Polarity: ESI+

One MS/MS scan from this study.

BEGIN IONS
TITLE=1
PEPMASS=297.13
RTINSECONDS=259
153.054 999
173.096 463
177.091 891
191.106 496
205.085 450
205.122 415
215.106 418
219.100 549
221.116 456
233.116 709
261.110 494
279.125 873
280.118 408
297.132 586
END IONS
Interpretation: Likely calcium adduct ion: CaC13H25N2OS+.
